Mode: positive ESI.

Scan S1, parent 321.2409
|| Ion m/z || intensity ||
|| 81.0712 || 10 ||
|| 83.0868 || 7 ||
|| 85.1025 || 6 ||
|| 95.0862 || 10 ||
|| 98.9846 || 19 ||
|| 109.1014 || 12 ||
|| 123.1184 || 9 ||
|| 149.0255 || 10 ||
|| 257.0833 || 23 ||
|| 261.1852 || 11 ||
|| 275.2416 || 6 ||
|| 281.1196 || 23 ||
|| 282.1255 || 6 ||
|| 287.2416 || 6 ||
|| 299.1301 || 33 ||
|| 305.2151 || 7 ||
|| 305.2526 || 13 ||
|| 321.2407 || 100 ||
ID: Ion formula probably C18H34NaO3+. A better scan would help confirm this. RT = 340 s

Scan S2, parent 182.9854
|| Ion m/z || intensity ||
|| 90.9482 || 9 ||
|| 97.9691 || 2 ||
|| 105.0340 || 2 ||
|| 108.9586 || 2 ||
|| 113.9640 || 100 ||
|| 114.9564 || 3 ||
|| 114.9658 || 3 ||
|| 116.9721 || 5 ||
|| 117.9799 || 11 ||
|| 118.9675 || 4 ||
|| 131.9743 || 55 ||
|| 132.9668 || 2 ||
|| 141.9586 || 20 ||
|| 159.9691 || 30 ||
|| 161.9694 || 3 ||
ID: Reads as inorganic or metal-containing ion. (p = 0.80). RT = 342 s

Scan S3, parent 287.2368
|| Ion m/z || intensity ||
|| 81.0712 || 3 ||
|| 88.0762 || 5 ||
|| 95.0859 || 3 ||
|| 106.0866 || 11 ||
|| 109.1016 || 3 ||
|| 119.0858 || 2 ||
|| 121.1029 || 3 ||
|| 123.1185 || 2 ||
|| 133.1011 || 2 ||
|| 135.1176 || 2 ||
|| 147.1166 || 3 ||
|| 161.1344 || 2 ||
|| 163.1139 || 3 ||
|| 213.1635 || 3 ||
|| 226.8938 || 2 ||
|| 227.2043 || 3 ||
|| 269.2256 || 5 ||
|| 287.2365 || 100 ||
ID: Ion formula C20H31O+; adduct and structure open. RT = 342 s

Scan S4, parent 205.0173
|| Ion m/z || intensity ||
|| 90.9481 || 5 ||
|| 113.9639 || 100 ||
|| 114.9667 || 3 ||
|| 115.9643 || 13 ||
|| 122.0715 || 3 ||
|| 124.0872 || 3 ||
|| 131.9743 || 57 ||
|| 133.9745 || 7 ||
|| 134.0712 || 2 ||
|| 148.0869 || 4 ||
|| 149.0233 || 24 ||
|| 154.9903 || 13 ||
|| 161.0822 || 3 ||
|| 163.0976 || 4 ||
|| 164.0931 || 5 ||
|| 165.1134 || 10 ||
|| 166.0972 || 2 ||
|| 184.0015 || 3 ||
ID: Probably not a sample metabolite as such: iron adduct ion, FeC7H9N4+. (p = 0.77). RT = 343 s

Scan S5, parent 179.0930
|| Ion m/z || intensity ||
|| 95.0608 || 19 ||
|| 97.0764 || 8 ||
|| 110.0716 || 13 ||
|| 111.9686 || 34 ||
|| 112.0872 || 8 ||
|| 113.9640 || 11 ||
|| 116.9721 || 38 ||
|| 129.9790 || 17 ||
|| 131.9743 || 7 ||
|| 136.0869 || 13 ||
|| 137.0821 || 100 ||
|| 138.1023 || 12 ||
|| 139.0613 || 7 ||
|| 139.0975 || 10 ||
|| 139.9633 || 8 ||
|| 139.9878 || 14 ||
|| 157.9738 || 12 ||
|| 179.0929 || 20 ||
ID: Ion formula probably C8H11N4O+. A better scan would help confirm this. (p = 0.86). RT = 344 s

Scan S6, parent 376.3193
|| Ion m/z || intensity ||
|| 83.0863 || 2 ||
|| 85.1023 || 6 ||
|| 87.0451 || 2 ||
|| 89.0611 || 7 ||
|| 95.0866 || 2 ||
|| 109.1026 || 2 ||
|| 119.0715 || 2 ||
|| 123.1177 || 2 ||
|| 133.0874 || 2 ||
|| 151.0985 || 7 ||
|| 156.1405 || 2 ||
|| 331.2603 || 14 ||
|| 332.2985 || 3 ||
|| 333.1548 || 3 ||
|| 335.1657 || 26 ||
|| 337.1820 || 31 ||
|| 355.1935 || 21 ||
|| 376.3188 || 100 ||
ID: Fragments with one fitting formula: 151.0985 C7H11N4+, 123.1177 C9H15+, 83.0863 C6H11+. RT = 344 s

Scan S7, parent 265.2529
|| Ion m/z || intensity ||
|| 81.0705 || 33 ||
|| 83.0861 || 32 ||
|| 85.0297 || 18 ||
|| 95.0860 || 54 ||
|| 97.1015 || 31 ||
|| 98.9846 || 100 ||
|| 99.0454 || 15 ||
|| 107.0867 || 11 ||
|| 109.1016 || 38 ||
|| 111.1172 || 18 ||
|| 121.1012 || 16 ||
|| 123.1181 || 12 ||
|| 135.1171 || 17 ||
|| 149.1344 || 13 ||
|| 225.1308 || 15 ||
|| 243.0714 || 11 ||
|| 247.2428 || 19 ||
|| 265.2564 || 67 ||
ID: Losses from the precursor: H2O to 247.2428. Fragments with one fitting formula: 109.1016 C8H13+, 95.0860 C7H11+, 81.0705 C6H9+. RT = 344 s

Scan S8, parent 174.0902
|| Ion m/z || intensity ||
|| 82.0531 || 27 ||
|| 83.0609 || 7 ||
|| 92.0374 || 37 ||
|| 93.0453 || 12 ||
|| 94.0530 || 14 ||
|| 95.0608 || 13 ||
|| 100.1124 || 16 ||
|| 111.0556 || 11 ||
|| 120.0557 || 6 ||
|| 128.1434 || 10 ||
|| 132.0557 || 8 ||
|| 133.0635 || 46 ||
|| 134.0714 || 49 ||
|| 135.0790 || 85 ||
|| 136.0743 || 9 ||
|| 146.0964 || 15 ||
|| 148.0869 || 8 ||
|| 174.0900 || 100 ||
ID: Losses from the precursor: CO to 146.0964. Fragments with one fitting formula: 146.0964 C10H12N+, 134.0714 C7H8N3+, 100.1124 C6H14N+. RT = 345 s

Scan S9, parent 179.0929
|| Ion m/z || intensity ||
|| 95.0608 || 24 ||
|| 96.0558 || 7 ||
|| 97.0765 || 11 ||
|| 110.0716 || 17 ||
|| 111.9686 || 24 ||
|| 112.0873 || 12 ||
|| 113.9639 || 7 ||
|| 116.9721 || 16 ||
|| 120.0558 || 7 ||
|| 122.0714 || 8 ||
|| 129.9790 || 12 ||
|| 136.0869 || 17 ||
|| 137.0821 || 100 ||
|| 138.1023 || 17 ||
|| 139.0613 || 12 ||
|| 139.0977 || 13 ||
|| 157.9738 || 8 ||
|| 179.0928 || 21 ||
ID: C8H11N4O+; most likely C8H10N4O as [M+H]+. No structure assigned. (p = 0.82). RT = 349 s

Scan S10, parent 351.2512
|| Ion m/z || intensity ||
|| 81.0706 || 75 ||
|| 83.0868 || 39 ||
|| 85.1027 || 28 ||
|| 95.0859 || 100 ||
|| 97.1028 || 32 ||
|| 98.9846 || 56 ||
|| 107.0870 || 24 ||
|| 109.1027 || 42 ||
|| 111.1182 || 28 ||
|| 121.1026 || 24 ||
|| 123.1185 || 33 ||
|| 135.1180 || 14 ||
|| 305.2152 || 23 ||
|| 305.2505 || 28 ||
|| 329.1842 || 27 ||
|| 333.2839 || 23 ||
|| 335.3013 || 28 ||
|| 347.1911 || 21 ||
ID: Fragments with one fitting formula: 135.1180 C10H15+, 95.0859 C7H11+, 81.0706 C6H9+. RT = 351 s

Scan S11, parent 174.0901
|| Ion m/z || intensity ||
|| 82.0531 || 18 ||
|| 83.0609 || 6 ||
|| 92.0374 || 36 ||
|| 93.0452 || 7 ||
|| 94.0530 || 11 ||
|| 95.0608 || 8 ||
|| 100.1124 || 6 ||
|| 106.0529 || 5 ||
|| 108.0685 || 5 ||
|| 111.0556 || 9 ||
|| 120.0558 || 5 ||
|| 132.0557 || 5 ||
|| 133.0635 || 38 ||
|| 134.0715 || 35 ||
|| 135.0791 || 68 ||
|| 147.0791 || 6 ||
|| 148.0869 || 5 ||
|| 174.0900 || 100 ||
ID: Fragments with one fitting formula: 134.0715 C7H8N3+, 132.0557 C7H6N3+, 120.0558 C6H6N3+. RT = 352 s

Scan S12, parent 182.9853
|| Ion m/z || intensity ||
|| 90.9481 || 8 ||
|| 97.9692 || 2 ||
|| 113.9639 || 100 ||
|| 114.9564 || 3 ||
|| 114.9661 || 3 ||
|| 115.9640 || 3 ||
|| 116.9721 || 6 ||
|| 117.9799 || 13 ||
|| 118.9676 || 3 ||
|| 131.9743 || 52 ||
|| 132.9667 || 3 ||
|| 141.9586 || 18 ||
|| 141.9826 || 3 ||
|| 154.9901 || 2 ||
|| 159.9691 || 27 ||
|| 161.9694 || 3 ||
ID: Reads as inorganic or metal-containing ion. (p = 0.80). RT = 353 s

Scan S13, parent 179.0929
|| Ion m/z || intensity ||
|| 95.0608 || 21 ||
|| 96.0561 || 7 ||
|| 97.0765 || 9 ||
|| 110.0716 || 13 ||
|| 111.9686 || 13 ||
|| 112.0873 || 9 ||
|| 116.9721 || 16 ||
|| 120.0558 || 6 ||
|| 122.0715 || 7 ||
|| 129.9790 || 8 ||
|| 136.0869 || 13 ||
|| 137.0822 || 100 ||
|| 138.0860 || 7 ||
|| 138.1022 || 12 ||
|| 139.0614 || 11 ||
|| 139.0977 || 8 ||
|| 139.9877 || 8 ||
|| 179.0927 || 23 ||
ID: C8H11N4O+; most likely C8H10N4O as [M+H]+. No structure assigned. (p = 0.83). RT = 355 s

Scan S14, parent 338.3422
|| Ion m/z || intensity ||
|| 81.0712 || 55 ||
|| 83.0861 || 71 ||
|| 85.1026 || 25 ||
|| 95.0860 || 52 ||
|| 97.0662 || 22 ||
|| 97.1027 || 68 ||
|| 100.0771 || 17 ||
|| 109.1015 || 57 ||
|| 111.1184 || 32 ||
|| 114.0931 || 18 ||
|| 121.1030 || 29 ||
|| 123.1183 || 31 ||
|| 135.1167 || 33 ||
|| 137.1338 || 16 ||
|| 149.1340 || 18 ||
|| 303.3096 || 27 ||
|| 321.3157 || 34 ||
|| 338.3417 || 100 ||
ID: Tentatively the lipid FA 22:1 amide (C22H43NO, [M+H]+). (p = 0.52). RT = 355 s

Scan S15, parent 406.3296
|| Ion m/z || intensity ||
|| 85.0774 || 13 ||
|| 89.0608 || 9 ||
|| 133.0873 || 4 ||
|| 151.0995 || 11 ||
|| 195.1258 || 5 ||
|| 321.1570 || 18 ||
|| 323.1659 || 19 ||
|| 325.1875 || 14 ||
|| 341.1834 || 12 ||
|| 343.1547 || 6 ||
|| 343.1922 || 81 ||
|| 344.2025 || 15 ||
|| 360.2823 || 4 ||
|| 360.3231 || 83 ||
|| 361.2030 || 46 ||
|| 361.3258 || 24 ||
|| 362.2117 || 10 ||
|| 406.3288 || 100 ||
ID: Ion formula probably C23H45NNaO3+. This ion alone may not settle the call. Some main peaks are unassigned, so the spectrum may be mixed. RT = 355 s

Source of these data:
Listed for the study as a whole: Homo sapiens, environmental samples
MS platform: Orbitrap (Q-Exactive)
Preparation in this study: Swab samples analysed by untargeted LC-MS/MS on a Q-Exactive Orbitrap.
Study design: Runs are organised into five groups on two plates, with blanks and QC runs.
Sample: material: swab
